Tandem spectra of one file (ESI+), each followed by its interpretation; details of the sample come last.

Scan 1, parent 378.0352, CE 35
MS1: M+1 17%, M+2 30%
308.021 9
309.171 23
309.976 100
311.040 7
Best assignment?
Likely inorganic or metal-containing ion. A better scan would help confirm this. Estimated probability 0.78. RT = 33.4 min

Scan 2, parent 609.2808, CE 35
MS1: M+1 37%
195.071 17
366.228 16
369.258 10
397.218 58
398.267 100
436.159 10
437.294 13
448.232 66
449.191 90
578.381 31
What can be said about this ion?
Tentatively Reserpine, COC(=O)C1C2CC3c4[nH]c5cc(OC)ccc5c4CCN3CC2CC(OC(=O)c2cc(OC)c(OC)c(OC)c2)C1OC or a related isomer (C33H40N2O9, [M+H]+). Estimated probability 0.53. RT = 33.4 min.
Candidates for C33H40N2O9 [M+H]+, with the chance of each: 43% Reserpine, COC(=O)C1C2CC3c4[nH]c5cc(OC)ccc5c4CCN3CC2CC(OC(=O)c2cc(OC)c(OC)c(OC)c2)C1OC; 3% Methoserpidine, COC(=O)C1C2CC3c4[nH]c5ccc(OC)cc5c4CCN3CC2CC(OC(=O)c2cc(OC)c(OC)c(OC)c2)C1OC; 54% none of these
Fragment ions: 449.191 = C22H29N2O8+; 448.232 = C24H34NO7+; 436.159 = C21H26NO9+; 398.267 = C25H36NO3+; 366.228 = C20H32NO5+

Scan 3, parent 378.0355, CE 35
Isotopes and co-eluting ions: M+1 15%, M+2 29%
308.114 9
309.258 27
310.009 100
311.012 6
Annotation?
Likely inorganic or metal-containing ion. A better scan would help confirm this. Estimated probability 0.78. RT = 33.4 min

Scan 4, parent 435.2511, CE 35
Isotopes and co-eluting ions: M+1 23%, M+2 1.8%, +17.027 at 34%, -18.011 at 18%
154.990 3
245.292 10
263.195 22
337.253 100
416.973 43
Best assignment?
Probably LPA 18:2, C21H39O7P, as [M+H]+. A better scan would help confirm this. Estimated probability 0.71. RT = 33.5 min.
Fragment ions: 337.253 = C17H38O4P+ loss of C4H2O3

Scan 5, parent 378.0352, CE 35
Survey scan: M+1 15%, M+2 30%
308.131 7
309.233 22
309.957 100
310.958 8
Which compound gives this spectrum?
Likely inorganic or metal-containing ion. A better scan would help confirm this. Estimated probability 0.78. RT = 33.5 min

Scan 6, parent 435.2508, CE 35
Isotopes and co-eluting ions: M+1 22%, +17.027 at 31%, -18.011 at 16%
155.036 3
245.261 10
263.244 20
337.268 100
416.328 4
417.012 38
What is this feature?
Tentative composition C21H40O7P+. Some main peaks are unassigned, so the spectrum may be mixed. RT = 33.5 min

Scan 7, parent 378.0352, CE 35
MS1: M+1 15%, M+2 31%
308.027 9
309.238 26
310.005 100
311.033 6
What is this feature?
Likely inorganic or metal-containing ion. A better scan would help confirm this. Estimated probability 0.78. RT = 33.5 min

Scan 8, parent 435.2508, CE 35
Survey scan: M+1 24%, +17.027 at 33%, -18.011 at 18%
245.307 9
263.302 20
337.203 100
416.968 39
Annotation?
Tentative composition C21H40O7P+. A better scan would help confirm this. RT = 33.6 min

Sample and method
Listed for the study as a whole: Jatropha curcas, blank sample
Mass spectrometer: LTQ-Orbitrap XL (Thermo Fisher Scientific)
This injection: dev stage: stage 4; isolate: KDRI2022_SE15_JC0004; tissue: fruit; organism: Jatropha curcas
Title: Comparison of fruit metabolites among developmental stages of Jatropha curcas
